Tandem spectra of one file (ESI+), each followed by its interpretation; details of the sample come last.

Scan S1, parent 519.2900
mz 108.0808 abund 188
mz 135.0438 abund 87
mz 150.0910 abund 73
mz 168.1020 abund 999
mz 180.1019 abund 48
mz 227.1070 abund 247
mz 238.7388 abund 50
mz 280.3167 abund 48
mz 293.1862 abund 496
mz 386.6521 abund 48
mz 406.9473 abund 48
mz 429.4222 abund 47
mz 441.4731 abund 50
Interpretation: Fragments with one fitting formula: 108.0808 C7H10N+. Tentative formulas, best first: C24H43N2O10+ (72% of fragment height). RT 5.2 min.

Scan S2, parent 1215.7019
mz 148.0733 abund 196 (C7H11NNaO+)
mz 202.0838 abund 847
mz 315.1674 abund 999
mz 316.1710 abund 59
mz 327.1676 abund 228
mz 619.3466 abund 88
Interpretation: Ion formula probably C66H96N8NaO12+. Likely class: Tetrapyrroles and derivatives. RT 5.2 min.
Structure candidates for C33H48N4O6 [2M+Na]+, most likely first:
- Stercobilinogen, CCC1C(=O)NC(Cc2[nH]c(Cc3[nH]c(CC4NC(=O)C(C)C4CC)c(C)c3CCC(=O)O)c(CCC(=O)O)c2C)C1C, p=0.30
- none of these, p=0.70

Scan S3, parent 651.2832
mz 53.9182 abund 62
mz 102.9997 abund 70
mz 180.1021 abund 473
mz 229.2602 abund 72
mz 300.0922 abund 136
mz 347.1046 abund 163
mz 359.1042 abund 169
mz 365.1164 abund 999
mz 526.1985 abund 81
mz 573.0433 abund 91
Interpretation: Tentative formulas, best first: C40H40N2NaO5+ (81% of fragment height). RT 5.2 min.

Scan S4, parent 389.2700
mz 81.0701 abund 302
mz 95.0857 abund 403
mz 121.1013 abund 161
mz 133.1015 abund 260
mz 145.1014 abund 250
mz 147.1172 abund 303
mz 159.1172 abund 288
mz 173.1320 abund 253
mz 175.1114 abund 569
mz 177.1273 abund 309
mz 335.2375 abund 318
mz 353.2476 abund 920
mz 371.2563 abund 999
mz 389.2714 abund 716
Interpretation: Fragments with one fitting formula: 173.1320 C13H17+, 159.1172 C12H15+, 147.1172 C11H15+, 145.1014 C11H13+, 133.1015 C10H13+, 121.1013 C9H13+, 95.0857 C7H11+, 81.0701 C6H9+. RT 5.2 min.

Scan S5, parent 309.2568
mz 81.0700 abund 95 (C6H9+)
mz 95.0857 abund 95 (C7H11+)
mz 107.0857 abund 79 (C8H11+)
mz 109.1013 abund 88 (C8H13+)
mz 145.1011 abund 174 (C11H13+)
mz 147.1172 abund 64 (C11H15+)
mz 149.1326 abund 104 (C11H17+)
mz 159.1171 abund 90 (C12H15+)
mz 161.1326 abund 111 (C12H17+)
mz 199.1483 abund 137 (C15H19+)
mz 201.1639 abund 107 (C15H21+)
mz 213.1639 abund 104 (C16H21+ (C7H12 lost))
mz 215.1795 abund 79 (C16H23+ (C7H10 lost))
mz 309.2574 abund 999 (C23H33+ (precursor))
Interpretation: Ion formula probably C23H33+. A better scan would help confirm this. RT 5.2 min.

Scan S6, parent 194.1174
mz 58.0657 abund 183 (C3H8N+)
mz 71.9522 abund 116
mz 107.0491 abund 26 (C7H7O+ (C4H9NO lost))
mz 111.9687 abund 49
mz 112.9784 abund 69
mz 130.9890 abund 74
mz 135.0441 abund 619 (C8H7O2+ (C3H9N lost))
mz 135.1170 abund 36 (C10H15+ (CHNO2 lost))
mz 136.0479 abund 27
mz 147.1167 abund 26
mz 148.9771 abund 31
mz 194.1176 abund 999 (C11H16NO2+ (precursor))
Interpretation: Likely formula C11H16NO2 ([M]+, ion C11H16NO2+). RT 5.2 min.
Structure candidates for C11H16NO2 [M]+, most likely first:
- (4-carboxyphenyl)methyl-trimethylazanium, C[N+](C)(C)Cc1ccc(C(=O)O)cc1, p=0.48
- (3-carboxyphenyl)methyl-trimethylazanium, C[N+](C)(C)Cc1cccc(C(=O)O)c1, p=0.03
- none of these, p=0.49

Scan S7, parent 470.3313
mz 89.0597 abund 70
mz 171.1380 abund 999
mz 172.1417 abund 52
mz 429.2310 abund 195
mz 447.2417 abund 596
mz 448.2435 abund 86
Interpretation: Fragments with one fitting formula: 171.1380 C10H19O2+, 89.0597 C4H9O2+. RT 5.2 min.

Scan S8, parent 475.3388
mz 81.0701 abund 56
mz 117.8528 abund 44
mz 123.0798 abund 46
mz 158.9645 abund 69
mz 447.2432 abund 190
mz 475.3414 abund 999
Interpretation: Ion formula probably C27H48NaO5+. This ion alone may not settle the call. RT 5.3 min.

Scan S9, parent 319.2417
mz 67.0546 abund 54 (C5H7+)
mz 81.0700 abund 69 (C6H9+)
mz 95.0856 abund 55 (C7H11+)
mz 109.1012 abund 168 (C8H13+)
mz 121.1015 abund 63 (C9H13+)
mz 131.0859 abund 75 (C10H11+)
mz 137.0599 abund 75
mz 159.1166 abund 86 (C12H15+)
mz 185.1324 abund 72 (C14H17+)
mz 209.1333 abund 76 (C16H17+)
mz 211.1473 abund 80 (C16H19+)
mz 223.1484 abund 171 (C17H19+ (C7H12 lost))
mz 263.1796 abund 86 (C20H23+ (C4H8 lost))
mz 319.2433 abund 999 (C24H31+ (precursor))
Interpretation: Ion formula probably C24H31+. RT 5.3 min.

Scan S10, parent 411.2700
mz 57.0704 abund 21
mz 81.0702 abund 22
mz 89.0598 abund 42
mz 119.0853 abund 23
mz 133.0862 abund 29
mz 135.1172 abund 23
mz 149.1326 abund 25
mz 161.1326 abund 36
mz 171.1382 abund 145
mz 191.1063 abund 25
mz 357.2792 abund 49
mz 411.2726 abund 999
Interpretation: Fragments with one fitting formula: 171.1382 C10H19O2+, 161.1326 C12H17+, 149.1326 C11H17+, 135.1172 C10H15+, 133.0862 C6H13O3+, 119.0853 C9H11+, 89.0598 C4H9O2+, 81.0702 C6H9+, 57.0704 C4H9+. RT 5.3 min.

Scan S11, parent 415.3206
mz 81.0699 abund 191 (C6H9+)
mz 95.0856 abund 248 (C7H11+)
mz 107.0855 abund 219 (C8H11+)
mz 109.1012 abund 261 (C8H13+)
mz 119.0856 abund 172 (C9H11+)
mz 133.1013 abund 167 (C10H13+)
mz 135.1169 abund 166 (C10H15+)
mz 147.1162 abund 213 (C11H15+)
mz 173.1326 abund 155 (C13H17+)
mz 187.1486 abund 158 (C14H19+)
mz 211.1489 abund 167 (C16H19+)
mz 397.2646 abund 999
mz 397.3117 abund 819 (C27H41O2+ (H2O lost))
mz 415.3241 abund 508 (C27H43O3+ (precursor))
Interpretation: The ion is C27H43O3+. RT 5.3 min.

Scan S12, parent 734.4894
mz 89.0598 abund 173 (C4H9O2+ from *CCOCCO)
mz 133.0859 abund 109 (C6H13O3+ from *CCOCCOCCO)
mz 171.1380 abund 999 (C10H19O2+ from *CCOC(=O)CCCCCCC)
Interpretation: Likely CCCCCCCC(=O)OCCOCCOCCOCCOCCOCCOCCOCCOCCOCCOCCOCCOCCO (C34H68O15, [M+NH4]+). Likely class: Fatty Acyls. RT 5.3 min.
Structure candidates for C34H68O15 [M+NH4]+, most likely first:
- CCCCCCCC(=O)OCCOCCOCCOCCOCCOCCOCCOCCOCCOCCOCCOCCOCCO, p=0.73
- CCCCC(CC)C(=O)OCCOCCOCCOCCOCCOCCOCCOCCOCCOCCOCCOCCOCCO, p=0.04
- none of these, p=0.23

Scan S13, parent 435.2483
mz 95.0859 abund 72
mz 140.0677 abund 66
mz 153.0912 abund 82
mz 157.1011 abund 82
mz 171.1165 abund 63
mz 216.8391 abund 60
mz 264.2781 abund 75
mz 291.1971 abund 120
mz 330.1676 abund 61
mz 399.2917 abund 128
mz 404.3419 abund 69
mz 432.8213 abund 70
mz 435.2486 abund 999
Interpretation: Ion formula probably C21H40O7P+. A better scan would help confirm this. RT 5.3 min.

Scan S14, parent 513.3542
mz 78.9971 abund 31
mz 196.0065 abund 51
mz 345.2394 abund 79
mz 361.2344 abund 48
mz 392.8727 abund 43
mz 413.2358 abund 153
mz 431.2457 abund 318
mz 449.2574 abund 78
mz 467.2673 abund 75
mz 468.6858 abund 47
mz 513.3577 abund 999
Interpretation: The ion is C30H50NaO5+. A better scan would help confirm this. RT 5.3 min.

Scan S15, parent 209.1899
mz 57.0704 abund 114 (C4H9+)
mz 83.0857 abund 128 (C6H11+)
mz 84.9599 abund 283
mz 85.1012 abund 204 (C6H13+)
mz 93.0701 abund 62 (C7H9+)
mz 95.0856 abund 241 (C7H11+)
mz 107.0856 abund 183 (C8H11+)
mz 109.1013 abund 113 (C8H13+)
mz 121.1014 abund 61 (C9H13+ (C5H12O lost))
mz 125.0959 abund 228 (C8H13O+ (C6H12 lost))
mz 135.1167 abund 238 (C10H15+ (C4H10O lost))
mz 143.9971 abund 53
mz 153.1274 abund 227 (C10H17O+ (C4H8 lost))
mz 209.1901 abund 999 (C14H25O+ (precursor))
Interpretation: The ion is C14H25O+. RT 5.3 min.
Structure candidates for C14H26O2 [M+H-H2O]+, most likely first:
- 2,4,7,9-Tetramethyl-5-decyne-4,7-diol, CC(C)CC(C)(O)C#CC(C)(O)CC(C)C, p=0.30
- none of these, p=0.70

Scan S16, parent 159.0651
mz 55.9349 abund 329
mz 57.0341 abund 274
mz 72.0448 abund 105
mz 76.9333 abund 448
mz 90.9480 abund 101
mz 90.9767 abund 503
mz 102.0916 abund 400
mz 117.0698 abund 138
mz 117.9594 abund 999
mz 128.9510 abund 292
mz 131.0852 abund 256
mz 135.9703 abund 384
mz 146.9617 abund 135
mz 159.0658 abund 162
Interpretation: Reads as inorganic or metal-containing ion. A better scan would help confirm this. RT 5.4 min.

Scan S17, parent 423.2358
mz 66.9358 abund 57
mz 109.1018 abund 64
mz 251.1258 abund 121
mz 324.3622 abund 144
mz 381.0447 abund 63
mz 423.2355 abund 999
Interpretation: Ion formula probably C21H36NaO7+. A better scan would help confirm this. RT 5.4 min.

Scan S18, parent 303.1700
mz 68.0476 abund 50
mz 81.0705 abund 62 (C6H9+)
mz 95.0858 abund 88 (C7H11+)
mz 100.1250 abund 55
mz 112.1392 abund 62
mz 147.1169 abund 67 (C11H15+)
mz 149.0964 abund 92 (C10H13O+)
mz 180.1024 abund 129 (C10H14NO2+)
mz 201.9956 abund 72
mz 257.1906 abund 120
mz 303.1688 abund 999 (C17H23N2O3+ (precursor))
Interpretation: Ion formula probably C17H23N2O3+. RT 5.4 min.
Structure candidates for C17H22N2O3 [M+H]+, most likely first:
- CC1(C)CC2CC(C)(CN2C(=O)c2ccc([N+](=O)[O-])cc2)C1, p=0.11
- none of these, p=0.89

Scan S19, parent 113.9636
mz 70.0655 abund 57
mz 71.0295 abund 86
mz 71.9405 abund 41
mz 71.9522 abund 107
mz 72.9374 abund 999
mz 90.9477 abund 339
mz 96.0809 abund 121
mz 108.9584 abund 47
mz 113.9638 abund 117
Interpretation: Probably not a sample metabolite as such: iron adduct ion, FeC2H4NO+. RT 5.4 min.

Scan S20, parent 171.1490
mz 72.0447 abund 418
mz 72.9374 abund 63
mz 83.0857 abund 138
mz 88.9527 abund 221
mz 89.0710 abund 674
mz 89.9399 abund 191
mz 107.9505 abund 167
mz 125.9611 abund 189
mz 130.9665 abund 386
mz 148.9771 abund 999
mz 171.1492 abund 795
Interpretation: Ion formula probably C9H19N2O+. RT 5.4 min.

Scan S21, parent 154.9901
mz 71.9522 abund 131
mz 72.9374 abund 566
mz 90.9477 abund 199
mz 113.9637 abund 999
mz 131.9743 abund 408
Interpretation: Reads as inorganic or metal-containing ion. RT 5.5 min.

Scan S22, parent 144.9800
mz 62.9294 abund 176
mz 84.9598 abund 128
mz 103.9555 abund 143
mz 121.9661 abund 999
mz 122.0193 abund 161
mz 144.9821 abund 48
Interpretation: Reads as inorganic or metal-containing ion. RT 5.5 min.

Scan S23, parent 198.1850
mz 57.0704 abund 15 (C4H9+)
mz 63.9152 abund 12
mz 74.0968 abund 127 (C4H12N+)
mz 74.9374 abund 12
mz 83.0855 abund 23 (C6H11+)
mz 86.0601 abund 180 (C4H8NO+)
mz 91.0543 abund 289 (C7H7+)
mz 100.0758 abund 50 (C5H10NO+ (C7H14 lost))
mz 115.9642 abund 179
mz 133.9751 abund 47
mz 158.1544 abund 24 (C9H20NO+ (C3H4 lost))
mz 163.1484 abund 21 (C12H19+ (H2O + NH3 lost))
mz 181.1012 abund 21
mz 198.1852 abund 999 (C12H24NO+ (precursor))
Interpretation: Ion formula probably C12H24NO+. RT 5.5 min.

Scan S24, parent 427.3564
mz 71.0857 abund 54 (C5H11+)
mz 81.0698 abund 58 (C6H9+)
mz 83.0858 abund 41 (C6H11+)
mz 95.0859 abund 67 (C7H11+)
mz 121.1018 abund 45 (C9H13+)
mz 149.0961 abund 999 (C10H13O+)
mz 150.0995 abund 58
mz 189.1276 abund 170 (C13H17O+)
mz 259.8861 abund 49
mz 285.2421 abund 64
mz 286.2453 abund 138
mz 292.2089 abund 47
mz 409.3085 abund 47
Interpretation: Ion formula probably C29H47O2+. RT 5.5 min.
Structure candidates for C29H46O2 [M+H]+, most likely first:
- Cholesta-3,5-dien-3-ol acetate, CC(=O)OC1=CC2=CCC3C(CCC4(C)C(C(C)CCCC(C)C)CCC34)C2(C)CC1, p=0.10
- CC(C)=CCCC(C)=CCCC(C)CCCC1(C)CCc2c(C)c(O)c(C)c(C)c2O1, p=0.08
- none of these, p=0.82

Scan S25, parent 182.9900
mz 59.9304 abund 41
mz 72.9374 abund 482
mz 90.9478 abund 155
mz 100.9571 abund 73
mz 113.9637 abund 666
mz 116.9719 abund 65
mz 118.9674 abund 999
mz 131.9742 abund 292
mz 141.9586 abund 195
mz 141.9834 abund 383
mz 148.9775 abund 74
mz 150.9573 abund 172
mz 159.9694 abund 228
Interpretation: Reads as inorganic or metal-containing ion. RT 5.5 min.

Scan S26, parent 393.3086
mz 77.8882 abund 27
mz 92.0761 abund 25
mz 126.0526 abund 482 (C4H9NNaO2+)
mz 136.8321 abund 28
mz 138.1334 abund 28
mz 192.8151 abund 36
mz 268.2649 abund 225
mz 290.2452 abund 392 (C17H33NNaO+)
mz 335.3035 abund 495 (C19H40N2NaO+ (C2H2O2 lost))
mz 336.3047 abund 31
mz 393.3089 abund 999 (C21H42N2NaO3+ (precursor))
Interpretation: Likely Myristamidopropyl betaine, CCCCCCCCCCCCCC(=O)NCCC[N+](C)(C)CC(=O)[O-] or a close isomer (C21H42N2O3, [M+Na]+). Likely class: Carboxylic acids and derivatives. RT 5.5 min.
Structure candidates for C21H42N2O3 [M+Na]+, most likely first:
- Myristamidopropyl betaine, CCCCCCCCCCCCCC(=O)NCCC[N+](C)(C)CC(=O)[O-], p=0.74
- none of these, p=0.26

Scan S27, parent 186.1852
mz 50.8973 abund 28
mz 57.0704 abund 59 (C4H9+)
mz 79.0904 abund 34
mz 83.0858 abund 62 (C6H11+)
mz 84.9598 abund 86
mz 88.0215 abund 220
mz 88.0755 abund 68 (C4H10NO+ (C7H14 lost))
mz 102.0913 abund 75 (C5H12NO+ (C6H12 lost))
mz 116.1069 abund 256 (C6H14NO+ (C5H10 lost))
mz 116.9510 abund 31
mz 134.9330 abund 31
mz 186.1853 abund 999 (C11H24NO+ (precursor))
Interpretation: [M+H]+ of C11H23NO; a weak lead is undecanamide, CCCCCCCCCCC(N)=O or something close to it. RT 5.6 min.
Structure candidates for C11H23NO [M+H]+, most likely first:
- undecanamide, CCCCCCCCCCC(N)=O, p=0.62
- none of these, p=0.38

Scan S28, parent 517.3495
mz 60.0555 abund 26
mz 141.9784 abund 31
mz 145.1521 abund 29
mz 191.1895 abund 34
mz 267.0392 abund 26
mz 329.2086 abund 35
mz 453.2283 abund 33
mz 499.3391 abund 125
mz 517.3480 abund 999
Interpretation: Ion formula probably C29H50NaO6+. RT 5.6 min.

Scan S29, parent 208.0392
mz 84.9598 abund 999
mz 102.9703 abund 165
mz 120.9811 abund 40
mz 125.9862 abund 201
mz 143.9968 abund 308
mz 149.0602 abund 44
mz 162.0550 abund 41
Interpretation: Reads as inorganic or metal-containing ion. RT 5.6 min.

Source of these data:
Source: Rattus norvegicus
Instrument: Q Exactive
Preparation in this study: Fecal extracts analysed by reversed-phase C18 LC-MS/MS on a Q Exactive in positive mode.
Material: feces
Setting: normal light-dark cycle
Treatment: control diet
Data set: ONR Primary - Rat - fecal
MassIVE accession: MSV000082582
